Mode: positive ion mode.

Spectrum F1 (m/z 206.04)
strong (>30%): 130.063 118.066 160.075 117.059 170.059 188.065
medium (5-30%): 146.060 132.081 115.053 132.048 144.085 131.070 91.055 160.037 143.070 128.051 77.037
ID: No confident match or formula. RT 6.7 min.

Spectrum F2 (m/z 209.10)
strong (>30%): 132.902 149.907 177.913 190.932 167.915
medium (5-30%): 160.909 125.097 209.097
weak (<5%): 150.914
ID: Reads as inorganic or metal-containing ion. (p = 0.80). RT 6.7 min.

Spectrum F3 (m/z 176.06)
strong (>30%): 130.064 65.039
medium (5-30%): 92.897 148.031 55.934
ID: Reads as inorganic or metal-containing ion. This scan alone may not settle the call. (p = 0.78). RT 6.7 min.

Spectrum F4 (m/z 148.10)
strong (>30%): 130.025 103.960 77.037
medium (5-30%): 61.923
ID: Reads as inorganic or metal-containing ion. This scan alone may not settle the call. (p = 0.78). RT 6.7 min.

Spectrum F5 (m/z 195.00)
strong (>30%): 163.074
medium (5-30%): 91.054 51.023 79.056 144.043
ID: Unknown. RT 6.7 min.

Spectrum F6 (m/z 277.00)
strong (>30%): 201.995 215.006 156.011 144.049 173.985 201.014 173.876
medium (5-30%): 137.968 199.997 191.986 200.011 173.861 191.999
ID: Reads as inorganic or metal-containing ion. This scan alone may not settle the call. (p = 0.78). RT 6.7 min.

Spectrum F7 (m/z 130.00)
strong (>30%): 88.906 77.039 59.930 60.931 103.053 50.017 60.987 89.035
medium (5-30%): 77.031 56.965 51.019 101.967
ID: Reads as inorganic or metal-containing ion. This scan alone may not settle the call. (p = 0.78). RT 6.7 min.

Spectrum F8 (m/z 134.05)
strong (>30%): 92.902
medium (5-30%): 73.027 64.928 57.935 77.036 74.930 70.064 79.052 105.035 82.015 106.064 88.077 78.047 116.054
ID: Reads as inorganic or metal-containing ion. This scan alone may not settle the call. (p = 0.78). RT 6.7 min.

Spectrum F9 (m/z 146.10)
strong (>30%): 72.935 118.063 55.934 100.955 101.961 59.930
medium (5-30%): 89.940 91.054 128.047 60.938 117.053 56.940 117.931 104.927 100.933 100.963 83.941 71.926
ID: Reads as inorganic or metal-containing ion. This scan alone may not settle the call. (p = 0.78). RT 6.7 min.

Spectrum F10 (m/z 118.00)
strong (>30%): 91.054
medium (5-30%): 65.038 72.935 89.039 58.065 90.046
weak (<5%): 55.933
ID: Reads as inorganic or metal-containing ion. This scan alone may not settle the call. (p = 0.78). RT 6.7 min.

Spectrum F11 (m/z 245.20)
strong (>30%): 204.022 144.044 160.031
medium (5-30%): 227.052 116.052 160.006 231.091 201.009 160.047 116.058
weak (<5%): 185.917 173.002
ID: Reads as inorganic or metal-containing ion. This scan alone may not settle the call. (p = 0.78). RT 6.7 min.

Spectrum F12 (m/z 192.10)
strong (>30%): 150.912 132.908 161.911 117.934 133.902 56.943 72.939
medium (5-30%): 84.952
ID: Reads as inorganic or metal-containing ion. This scan alone may not settle the call. (p = 0.78). RT 6.7 min.

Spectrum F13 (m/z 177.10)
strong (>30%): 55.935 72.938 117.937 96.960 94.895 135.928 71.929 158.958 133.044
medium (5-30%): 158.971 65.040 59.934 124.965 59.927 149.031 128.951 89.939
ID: Reads as inorganic or metal-containing ion. (p = 0.80). RT 6.7 min.

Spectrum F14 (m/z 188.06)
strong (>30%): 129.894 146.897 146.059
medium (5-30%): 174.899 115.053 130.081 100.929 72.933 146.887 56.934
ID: Reads as inorganic or metal-containing ion. This scan alone may not settle the call. (p = 0.78). RT 6.7 min.

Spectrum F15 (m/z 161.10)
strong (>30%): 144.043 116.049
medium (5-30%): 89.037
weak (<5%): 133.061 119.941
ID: Reads as inorganic or metal-containing ion. This scan alone may not settle the call. (p = 0.78). RT 6.7 min.

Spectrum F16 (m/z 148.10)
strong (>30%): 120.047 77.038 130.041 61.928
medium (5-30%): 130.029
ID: Reads as inorganic or metal-containing ion. This scan alone may not settle the call. (p = 0.77). RT 6.7 min.

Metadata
Mass spectrometer: ABI Sciex 5600 TripleTOF
Sample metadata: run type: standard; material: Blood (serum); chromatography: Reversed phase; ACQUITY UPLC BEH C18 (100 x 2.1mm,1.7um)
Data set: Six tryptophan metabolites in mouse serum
